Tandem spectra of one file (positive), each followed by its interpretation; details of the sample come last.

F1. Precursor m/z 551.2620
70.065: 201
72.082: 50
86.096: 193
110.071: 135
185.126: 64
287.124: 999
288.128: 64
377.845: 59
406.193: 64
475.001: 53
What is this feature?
Low-mass fragments fit 86.096 C5H12N+, 70.065 C4H8N+. Possible markers: 86.096 (leucine or isoleucine immonium), 70.065 (proline immonium). No confident formula. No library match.

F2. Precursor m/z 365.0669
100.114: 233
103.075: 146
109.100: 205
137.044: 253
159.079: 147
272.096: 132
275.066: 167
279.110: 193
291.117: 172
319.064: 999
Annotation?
No confident formula. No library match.

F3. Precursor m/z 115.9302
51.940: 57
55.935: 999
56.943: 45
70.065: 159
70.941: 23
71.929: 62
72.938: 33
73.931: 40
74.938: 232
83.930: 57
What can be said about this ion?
Likely inorganic or metal-containing ion. Estimated probability 0.80.

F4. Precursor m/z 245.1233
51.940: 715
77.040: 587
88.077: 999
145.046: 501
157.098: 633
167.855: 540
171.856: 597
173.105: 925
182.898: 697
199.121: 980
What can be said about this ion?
Low-mass fragments fit 88.077 C4H10NO+. No confident formula. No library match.

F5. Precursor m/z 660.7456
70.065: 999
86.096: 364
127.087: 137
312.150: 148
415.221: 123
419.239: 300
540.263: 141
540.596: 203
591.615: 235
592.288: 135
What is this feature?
Low-mass fragments fit 86.096 C5H12N+, 70.065 C4H8N+. Possible markers: 86.096 (leucine or isoleucine immonium), 70.065 (proline immonium). No confident formula. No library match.

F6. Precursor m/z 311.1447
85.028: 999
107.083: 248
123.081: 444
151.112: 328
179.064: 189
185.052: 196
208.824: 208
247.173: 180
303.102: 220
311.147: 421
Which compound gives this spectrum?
Low-mass fragments fit 123.081 C8H11O+, 85.028 C4H5O2+. Tentative formulas, best first: C11H23N2O8+, score 0.13. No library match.

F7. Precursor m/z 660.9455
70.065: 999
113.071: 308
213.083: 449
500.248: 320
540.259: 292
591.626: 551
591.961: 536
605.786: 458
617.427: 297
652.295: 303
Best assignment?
Low-mass fragments fit 113.071 C5H9N2O+, 70.065 C4H8N+. Possible markers: 70.065 (proline immonium). No confident formula. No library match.

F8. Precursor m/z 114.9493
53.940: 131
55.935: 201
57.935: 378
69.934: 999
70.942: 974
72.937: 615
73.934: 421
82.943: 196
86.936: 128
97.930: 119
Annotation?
Likely inorganic or metal-containing ion. Estimated probability 0.80.

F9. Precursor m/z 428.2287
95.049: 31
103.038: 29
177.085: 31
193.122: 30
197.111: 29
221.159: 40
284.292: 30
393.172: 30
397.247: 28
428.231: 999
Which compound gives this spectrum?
Low-mass fragments fit 103.038 C4H7O3+. No confident formula. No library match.

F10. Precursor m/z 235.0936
55.054: 334 = C4H7+
65.038: 284 = C5H5+
79.053: 309
91.053: 319
129.070: 347 = C10H9+
132.993: 306
161.093: 769 = C9H14NaO+ (loss of C2H2O3)
165.052: 363 = C7H10NaO3+ (loss of C4H6O)
207.099: 861 = C10H16NaO3+ (loss of CO)
235.094: 999 = C11H16NaO4+ precursor
What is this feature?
Tentative composition C11H16NaO4+. Estimated probability 0.67.
Chance of each structure for C11H16O4 [M+Na]+: Methylenolactocin, C=C1C(=O)OC(CCCCC)C1C(=O)O 13%; other 87%

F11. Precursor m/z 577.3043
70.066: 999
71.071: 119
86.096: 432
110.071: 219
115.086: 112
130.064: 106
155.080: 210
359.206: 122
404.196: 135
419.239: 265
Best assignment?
Low-mass fragments fit 115.086 C5H11N2O+, 86.096 C5H12N+, 70.066 C4H8N+. Possible markers: 86.096 (leucine or isoleucine immonium), 70.066 (proline immonium). No confident formula. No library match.

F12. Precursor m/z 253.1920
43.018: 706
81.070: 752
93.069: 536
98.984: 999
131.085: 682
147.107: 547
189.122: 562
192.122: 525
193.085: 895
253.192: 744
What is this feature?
Low-mass fragments fit 131.085 C10H11+, 81.070 C6H9+, 43.018 C2H3O+. No confident formula. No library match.

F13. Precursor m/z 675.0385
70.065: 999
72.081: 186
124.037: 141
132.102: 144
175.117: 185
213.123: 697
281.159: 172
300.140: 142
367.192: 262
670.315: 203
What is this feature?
Low-mass fragments fit 72.081 C4H10N+, 70.065 C4H8N+. Possible markers: 70.065 (proline immonium). No confident formula. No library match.

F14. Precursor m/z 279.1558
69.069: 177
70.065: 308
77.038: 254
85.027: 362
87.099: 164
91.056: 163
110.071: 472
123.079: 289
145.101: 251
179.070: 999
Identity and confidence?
Low-mass fragments fit 110.071 C5H8N3+, 70.065 C4H8N+, 69.069 C5H9+. Possible markers: 110.071 (histidine immonium), 70.065 (proline immonium). No confident formula. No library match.

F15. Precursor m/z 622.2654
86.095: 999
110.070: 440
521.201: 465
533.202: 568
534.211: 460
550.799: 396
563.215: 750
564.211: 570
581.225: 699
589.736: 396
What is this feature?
Low-mass fragments fit 86.095 C5H12N+. Possible markers: 86.095 (leucine or isoleucine immonium). No confident formula. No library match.

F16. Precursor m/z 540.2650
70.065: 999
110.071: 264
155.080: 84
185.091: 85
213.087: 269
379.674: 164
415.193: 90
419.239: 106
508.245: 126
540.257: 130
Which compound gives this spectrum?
Low-mass fragments fit 70.065 C4H8N+. Possible markers: 70.065 (proline immonium). No confident formula. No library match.

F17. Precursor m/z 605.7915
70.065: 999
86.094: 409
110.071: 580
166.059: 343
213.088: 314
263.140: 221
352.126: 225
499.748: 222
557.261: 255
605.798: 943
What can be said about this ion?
Low-mass fragments fit 70.065 C4H8N+. Possible markers: 70.065 (proline immonium). No confident formula. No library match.

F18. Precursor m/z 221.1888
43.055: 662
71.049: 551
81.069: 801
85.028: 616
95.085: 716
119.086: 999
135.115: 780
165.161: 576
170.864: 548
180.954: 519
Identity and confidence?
Tentative composition C15H25O+.

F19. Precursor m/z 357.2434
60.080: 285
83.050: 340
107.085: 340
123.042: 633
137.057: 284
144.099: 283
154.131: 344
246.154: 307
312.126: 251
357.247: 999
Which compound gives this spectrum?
Low-mass fragments fit 107.085 C8H11+, 83.050 C5H7O+, 60.080 C3H10N+. No confident formula. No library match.

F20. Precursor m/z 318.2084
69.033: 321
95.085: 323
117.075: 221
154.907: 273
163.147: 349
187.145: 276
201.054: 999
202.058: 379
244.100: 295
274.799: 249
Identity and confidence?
Low-mass fragments fit 95.085 C7H11+. No confident formula. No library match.

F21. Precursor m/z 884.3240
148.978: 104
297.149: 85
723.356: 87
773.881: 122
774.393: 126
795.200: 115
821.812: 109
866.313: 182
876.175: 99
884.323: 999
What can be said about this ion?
Losses from the precursor: H2O to 866.313. No confident formula. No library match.

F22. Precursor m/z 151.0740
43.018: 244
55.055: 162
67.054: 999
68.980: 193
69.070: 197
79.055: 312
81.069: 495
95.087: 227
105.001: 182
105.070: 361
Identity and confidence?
Low-mass fragments fit 105.070 C8H9+, 95.087 C7H11+, 79.055 C6H7+, 69.070 C5H9+, 67.054 C5H7+, 55.055 C4H7+, 43.018 C2H3O+. No confident formula. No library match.

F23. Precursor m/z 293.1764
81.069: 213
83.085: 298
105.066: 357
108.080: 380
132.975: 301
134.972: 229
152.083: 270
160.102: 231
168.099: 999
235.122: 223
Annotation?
Low-mass fragments fit 83.085 C6H11+. No confident formula. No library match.

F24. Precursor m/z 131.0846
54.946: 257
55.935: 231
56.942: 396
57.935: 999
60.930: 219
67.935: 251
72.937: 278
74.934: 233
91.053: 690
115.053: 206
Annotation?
Tentative composition C10H11+. The call may need more than this one scan. Much of the strong signal is not assigned to this ion.

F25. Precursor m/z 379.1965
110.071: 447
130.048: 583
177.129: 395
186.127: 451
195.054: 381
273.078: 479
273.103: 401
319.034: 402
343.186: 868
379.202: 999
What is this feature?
No confident formula. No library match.

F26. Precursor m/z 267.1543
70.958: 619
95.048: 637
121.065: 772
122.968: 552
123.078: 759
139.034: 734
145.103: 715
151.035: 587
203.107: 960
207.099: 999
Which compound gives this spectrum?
No confident formula. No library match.

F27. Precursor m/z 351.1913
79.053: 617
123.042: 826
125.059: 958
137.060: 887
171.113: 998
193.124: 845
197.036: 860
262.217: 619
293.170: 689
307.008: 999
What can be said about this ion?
No confident formula. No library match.

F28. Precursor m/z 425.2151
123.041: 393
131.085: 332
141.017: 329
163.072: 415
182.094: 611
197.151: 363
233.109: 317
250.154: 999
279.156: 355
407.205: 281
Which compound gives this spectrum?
Losses from the precursor: H2O to 407.205, C6H10O4 to 279.156. Low-mass fragments fit 131.085 C10H11+. No confident formula. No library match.

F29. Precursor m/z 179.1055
57.034: 943 = C3H5O+
77.038: 749 = C6H5+
93.069: 630 = C7H9+ (loss of C4H6O2)
95.048: 625 = C6H7O+ (loss of C5H8O)
95.086: 999 = C7H11+ (loss of C4H4O2)
105.069: 632 = C8H9+ (loss of C3H6O2)
107.085: 555 = C8H11+ (loss of C3H4O2)
110.059: 672
125.057: 573
128.870: 596
Annotation?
Tentative composition C11H15O2+. Estimated probability 0.85.

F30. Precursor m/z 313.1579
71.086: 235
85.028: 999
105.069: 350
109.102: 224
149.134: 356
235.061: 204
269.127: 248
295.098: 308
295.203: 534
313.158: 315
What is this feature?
Low-mass fragments fit 85.028 C4H5O2+, 71.086 C5H11+. No confident formula. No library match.

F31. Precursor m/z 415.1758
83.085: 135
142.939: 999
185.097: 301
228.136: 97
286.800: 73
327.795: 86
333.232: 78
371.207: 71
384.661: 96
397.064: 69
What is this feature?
Tentative composition C23H27O7+. Much of the strong signal is not assigned to this ion.

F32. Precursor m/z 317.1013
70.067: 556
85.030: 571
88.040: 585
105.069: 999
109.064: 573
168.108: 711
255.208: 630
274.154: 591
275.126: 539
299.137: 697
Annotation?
Low-mass fragments fit 88.040 C3H6NO2+. No confident formula. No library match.

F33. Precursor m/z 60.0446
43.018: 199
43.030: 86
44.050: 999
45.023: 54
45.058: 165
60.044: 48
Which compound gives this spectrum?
The ion is C2H6NO+.

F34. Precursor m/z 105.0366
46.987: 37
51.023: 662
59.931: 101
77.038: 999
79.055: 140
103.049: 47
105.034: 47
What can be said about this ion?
Tentative composition C4H9OS+.

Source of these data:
Organism or sample type: Homo sapiens
MS platform: 6545 Q-TOF LC/MS
Study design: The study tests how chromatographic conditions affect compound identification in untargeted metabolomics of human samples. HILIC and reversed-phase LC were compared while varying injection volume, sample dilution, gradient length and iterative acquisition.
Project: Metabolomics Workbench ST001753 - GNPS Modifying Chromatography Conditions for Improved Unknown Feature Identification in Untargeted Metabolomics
Tags: GNPS
Accession: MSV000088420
